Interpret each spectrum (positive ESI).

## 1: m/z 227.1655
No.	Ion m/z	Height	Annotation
1	79.0545	999	C6H7+
2	135.1152	907
3	153.1292	837	C10H17O+ (C3H6O2 lost)
4	93.0715	650	C7H9+
5	84.9595	621
6	111.0802	453	C7H11O+
7	149.1336	450	C11H17+ (C2H6O3 lost)
8	197.0302	346
9	151.1130	326	C10H15O+ (C3H8O2 lost)
10	69.0683	281
11	160.1201	221
12	176.9612	198
13	83.0501	188	C5H7O+
14	95.0877	186
15	153.0917	183	C9H13O2+ (C4H10O lost)
16	101.0943	155
17	90.9740	155
18	167.0151	143
19	177.1284	139	C12H17O+ (CH6O2 lost)
20	57.0343	135	C3H5O+
21	164.9372	124
22	184.0452	107
[M+H]+ of C13H22O3; best candidate, uncertain: Methyl dihydrojasmonate, CCCCCC1C(=O)CCC1CC(=O)OC. Eluted at 843 s.
Candidates for C13H22O3 [M+H]+, with the chance of each: Methyl dihydrojasmonate, CCCCCC1C(=O)CCC1CC(=O)OC: 56% | methyl 2-[2-(3-methylbutyl)-3-oxocyclopentyl]acetate, COC(=O)CC1CCC(=O)C1CCC(C)C: 8% | methyl 2-(3-oxo-2-pentan-2-ylcyclopentyl)acetate, CCCC(C)C1C(=O)CCC1CC(=O)OC: 7% | something else: 29%

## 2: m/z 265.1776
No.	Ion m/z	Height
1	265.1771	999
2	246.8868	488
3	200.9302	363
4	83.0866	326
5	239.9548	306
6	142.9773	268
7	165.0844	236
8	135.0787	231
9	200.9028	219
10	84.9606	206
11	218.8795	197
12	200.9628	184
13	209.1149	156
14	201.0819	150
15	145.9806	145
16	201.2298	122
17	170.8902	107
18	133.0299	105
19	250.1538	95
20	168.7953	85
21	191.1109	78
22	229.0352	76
Losses from the precursor: C4H8 to 209.1149. Eluted at 847 s.

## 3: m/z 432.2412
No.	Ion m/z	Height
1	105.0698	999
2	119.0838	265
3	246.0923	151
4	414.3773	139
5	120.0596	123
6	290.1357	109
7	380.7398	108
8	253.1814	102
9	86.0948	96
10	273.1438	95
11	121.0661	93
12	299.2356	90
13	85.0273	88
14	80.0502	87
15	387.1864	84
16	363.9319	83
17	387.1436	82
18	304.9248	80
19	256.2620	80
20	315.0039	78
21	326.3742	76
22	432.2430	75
No confident match or formula. Eluted at 847 s.

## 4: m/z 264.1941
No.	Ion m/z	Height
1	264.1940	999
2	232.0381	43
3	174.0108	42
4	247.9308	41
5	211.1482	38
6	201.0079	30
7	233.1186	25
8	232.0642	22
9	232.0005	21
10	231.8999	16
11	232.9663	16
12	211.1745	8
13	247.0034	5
Composition C14H27NNaO2+; not identified further. Another ion of the same compound would help confirm this. Eluted at 848 s.

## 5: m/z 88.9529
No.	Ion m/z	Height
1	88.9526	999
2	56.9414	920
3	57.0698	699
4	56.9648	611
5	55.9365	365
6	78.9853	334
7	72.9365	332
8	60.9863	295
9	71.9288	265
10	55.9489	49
Reads as inorganic or metal-containing ion. Eluted at 849 s.

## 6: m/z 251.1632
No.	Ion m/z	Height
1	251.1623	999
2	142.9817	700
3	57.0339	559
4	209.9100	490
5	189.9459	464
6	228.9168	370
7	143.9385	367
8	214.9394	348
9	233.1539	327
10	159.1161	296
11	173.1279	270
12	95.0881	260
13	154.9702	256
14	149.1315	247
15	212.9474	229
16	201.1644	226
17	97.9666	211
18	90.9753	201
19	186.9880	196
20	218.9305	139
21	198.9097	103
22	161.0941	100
Losses from the precursor: H2O to 233.1539. Eluted at 850 s.

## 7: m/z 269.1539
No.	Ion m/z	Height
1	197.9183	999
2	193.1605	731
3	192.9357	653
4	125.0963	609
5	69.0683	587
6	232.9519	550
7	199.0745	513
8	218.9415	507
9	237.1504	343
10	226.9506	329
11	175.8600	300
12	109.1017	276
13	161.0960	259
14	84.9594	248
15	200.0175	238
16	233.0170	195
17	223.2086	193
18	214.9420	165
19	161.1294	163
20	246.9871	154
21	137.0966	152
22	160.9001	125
Not annotated. Eluted at 853 s.

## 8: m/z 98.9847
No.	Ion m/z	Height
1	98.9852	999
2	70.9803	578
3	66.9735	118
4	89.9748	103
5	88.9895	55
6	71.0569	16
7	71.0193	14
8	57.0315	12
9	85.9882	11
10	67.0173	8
Reads as inorganic or metal-containing ion. Eluted at 854 s.

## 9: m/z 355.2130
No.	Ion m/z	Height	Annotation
1	323.1833	999	C16H28NaO5+ (CH4O lost)
2	107.0711	261	C4H11O3+
3	355.2115	144	C17H32NaO6+ (precursor)
4	145.0134	110	C5H5O5+
5	337.1957	102
6	167.1034	93	C8H16NaO2+
7	239.0933	91
8	71.0851	88	C5H11+
9	231.0653	88
10	89.0616	85
11	277.9293	73
12	123.0456	72	C7H7O2+
13	218.9171	69
14	273.2010	67
15	152.1499	66
16	337.1476	65
17	279.2010	65
18	221.8932	65
19	288.0125	62
20	237.0028	59
21	339.0790	53
22	153.0924	51	C9H13O2+
Tentative composition C17H32NaO6+. A better scan would help confirm this. Eluted at 855 s.

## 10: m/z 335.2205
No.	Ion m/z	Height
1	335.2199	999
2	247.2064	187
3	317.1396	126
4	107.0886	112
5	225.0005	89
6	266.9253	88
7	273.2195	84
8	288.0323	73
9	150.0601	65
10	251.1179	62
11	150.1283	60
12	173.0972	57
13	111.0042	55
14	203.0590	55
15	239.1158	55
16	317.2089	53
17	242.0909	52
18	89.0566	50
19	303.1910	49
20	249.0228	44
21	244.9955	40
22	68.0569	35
Tentative composition C18H32NaO4+. A better scan would help confirm this. Eluted at 856 s.

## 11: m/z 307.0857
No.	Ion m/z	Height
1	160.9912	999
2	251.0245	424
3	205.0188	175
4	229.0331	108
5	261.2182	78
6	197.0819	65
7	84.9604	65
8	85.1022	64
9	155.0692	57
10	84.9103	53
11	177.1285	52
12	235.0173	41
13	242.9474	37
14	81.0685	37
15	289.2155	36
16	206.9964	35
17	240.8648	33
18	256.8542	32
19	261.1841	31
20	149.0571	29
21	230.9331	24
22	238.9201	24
Losses from the precursor: C4H8 to 251.0245. Eluted at 857 s.

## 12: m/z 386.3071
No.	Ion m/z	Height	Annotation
1	191.1433	999	C13H19O+
2	295.1954	274
3	135.0809	246	C9H11O+
4	105.0697	143	C8H9+
5	86.0975	75
6	77.0523	34
7	121.0658	33
8	293.1804	30
9	224.1043	25
10	105.0502	19
11	152.1194	18
12	194.1123	17
13	257.1570	17
14	350.1512	17
15	193.1232	16
16	350.8703	15
17	282.9960	14
18	69.0316	14
19	82.9449	13
20	165.0885	12
21	305.2343	12
22	355.0950	12
[M+NH4]+ of C25H36O2; best candidate, uncertain: 2,2'-Methylenebis(6-tert-butyl-4-ethylphenol), CCc1cc(Cc2cc(CC)cc(C(C)(C)C)c2O)c(O)c(C(C)(C)C)c1. Eluted at 857 s.
Candidates for C25H36O2 [M+NH4]+, with the chance of each: 2,2'-Methylenebis(6-tert-butyl-4-ethylphenol), CCc1cc(Cc2cc(CC)cc(C(C)(C)C)c2O)c(O)c(C(C)(C)C)c1: 53% | COc1c(Cc2cc(C)cc(C(C)(C)C)c2OC)cc(C)cc1C(C)(C)C: 16% | something else: 31%

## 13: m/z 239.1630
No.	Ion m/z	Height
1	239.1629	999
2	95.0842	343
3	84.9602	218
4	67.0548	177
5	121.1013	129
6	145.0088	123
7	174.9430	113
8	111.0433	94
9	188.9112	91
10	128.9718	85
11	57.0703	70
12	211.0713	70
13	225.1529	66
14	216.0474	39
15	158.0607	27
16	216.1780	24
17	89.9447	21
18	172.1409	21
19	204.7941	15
Unassigned. Eluted at 858 s.

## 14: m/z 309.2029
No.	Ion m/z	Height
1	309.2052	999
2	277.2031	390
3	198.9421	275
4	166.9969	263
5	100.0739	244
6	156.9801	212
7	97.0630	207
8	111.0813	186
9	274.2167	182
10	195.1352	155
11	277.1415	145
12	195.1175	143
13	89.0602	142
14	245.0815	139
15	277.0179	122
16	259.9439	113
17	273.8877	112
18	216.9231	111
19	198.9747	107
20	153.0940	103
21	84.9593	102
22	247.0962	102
No confident match or formula. Eluted at 863 s.

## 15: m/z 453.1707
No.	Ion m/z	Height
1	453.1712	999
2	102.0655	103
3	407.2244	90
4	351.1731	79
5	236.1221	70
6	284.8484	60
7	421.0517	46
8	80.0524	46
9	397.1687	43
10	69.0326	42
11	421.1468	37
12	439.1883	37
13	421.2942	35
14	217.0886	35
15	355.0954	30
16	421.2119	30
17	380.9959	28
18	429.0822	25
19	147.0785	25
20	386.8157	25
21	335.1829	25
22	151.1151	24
Losses from the precursor: CH4O to 421.1468. Eluted at 864 s.

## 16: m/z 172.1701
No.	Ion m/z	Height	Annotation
1	172.1705	999	C10H22NO+ (precursor)
2	88.0765	307	C4H10NO+ (C6H12 lost)
3	102.0919	248	C5H12NO+ (C5H10 lost)
4	57.0702	214	C4H9+
5	71.0844	87	C5H11+
6	71.0515	86
7	98.0948	75
8	124.9635	61
9	55.0540	58	C4H7+
10	106.9548	53
11	61.0305	53
12	95.0875	48
13	74.0586	47
14	76.9516	47
15	81.0686	42
16	83.0828	40
17	52.0072	36
18	128.1414	27
19	70.0649	22	C4H8N+
20	116.1069	12
21	136.1137	11
22	71.1058	7
C10H22NO+; most likely C10H21NO as [M+H]+. No structure assigned. A better scan would help confirm this. Eluted at 864 s.
Candidates for C10H21NO [M+H]+, with the chance of each: Decanamide, CCCCCCCCCC(N)=O: 18% | something else: 82%

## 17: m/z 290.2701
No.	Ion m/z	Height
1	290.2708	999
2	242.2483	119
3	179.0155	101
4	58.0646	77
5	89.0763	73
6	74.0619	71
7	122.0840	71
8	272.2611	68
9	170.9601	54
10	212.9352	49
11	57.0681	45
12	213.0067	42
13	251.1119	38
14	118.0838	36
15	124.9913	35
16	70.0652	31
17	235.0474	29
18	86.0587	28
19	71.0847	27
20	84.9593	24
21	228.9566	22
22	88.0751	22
C16H36NO3+; most likely C16H35NO3 as [M+H]+. No structure assigned. Eluted at 866 s.

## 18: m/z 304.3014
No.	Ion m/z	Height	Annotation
1	304.3011	999	C21H38N+ (precursor)
2	91.0528	444
3	212.2374	388	C14H30N+ (C7H8 lost)
4	58.0664	85	C3H8N+
5	71.0720	56
6	97.0327	49
7	181.0018	41
8	273.9785	38
9	272.9978	30
10	240.9512	27
11	57.0311	27
12	226.0840	26
13	273.1374	26
14	147.1161	24	C11H15+
15	106.0834	23
16	230.0991	22
17	132.0686	20
18	286.1815	15
19	251.2082	14
20	150.9854	13
21	254.1106	11
22	175.1211	9
Composition C21H38N+; not identified further. A better scan would help confirm this. Eluted at 868 s.

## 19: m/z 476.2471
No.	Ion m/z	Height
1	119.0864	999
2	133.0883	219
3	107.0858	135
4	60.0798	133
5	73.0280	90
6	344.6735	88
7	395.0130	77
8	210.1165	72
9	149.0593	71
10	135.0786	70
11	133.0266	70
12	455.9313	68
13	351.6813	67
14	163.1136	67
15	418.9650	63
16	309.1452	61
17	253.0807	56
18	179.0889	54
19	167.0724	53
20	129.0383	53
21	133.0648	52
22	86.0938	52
Unassigned. Eluted at 869 s.

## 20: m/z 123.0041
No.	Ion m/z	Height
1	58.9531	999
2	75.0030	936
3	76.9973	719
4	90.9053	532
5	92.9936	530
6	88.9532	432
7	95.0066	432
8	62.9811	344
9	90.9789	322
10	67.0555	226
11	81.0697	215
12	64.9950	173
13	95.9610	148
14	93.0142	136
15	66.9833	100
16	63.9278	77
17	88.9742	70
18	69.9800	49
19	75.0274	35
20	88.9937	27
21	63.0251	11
Reads as inorganic or metal-containing ion. A better scan would help confirm this. Eluted at 872 s.

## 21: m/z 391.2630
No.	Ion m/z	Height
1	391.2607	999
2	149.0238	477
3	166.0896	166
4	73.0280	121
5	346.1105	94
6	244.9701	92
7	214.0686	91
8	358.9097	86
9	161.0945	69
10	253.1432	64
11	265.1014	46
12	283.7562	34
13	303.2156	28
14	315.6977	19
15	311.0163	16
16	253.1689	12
Composition C25H36NaO2+; not identified further. Another ion of the same compound would help confirm this. Eluted at 875 s.

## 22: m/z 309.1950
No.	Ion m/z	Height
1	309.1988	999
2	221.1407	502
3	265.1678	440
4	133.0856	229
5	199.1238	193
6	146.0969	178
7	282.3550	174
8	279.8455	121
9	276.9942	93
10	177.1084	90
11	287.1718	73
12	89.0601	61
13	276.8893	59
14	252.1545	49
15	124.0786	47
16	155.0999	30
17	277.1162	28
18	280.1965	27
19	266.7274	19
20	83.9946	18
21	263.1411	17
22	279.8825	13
Not annotated. Eluted at 883 s.

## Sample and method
Species: Mus musculus
MS platform: 6545 Q-TOF LC/MS
This injection: health: ARDS; treatment: ARDS, sham treatment; material: bronchoalveolar lavage fluid; extract: chloroform-methanol-water (1:3:1); latitude and longitude as deposited: 40.00 N, 83.02 W
Dataset: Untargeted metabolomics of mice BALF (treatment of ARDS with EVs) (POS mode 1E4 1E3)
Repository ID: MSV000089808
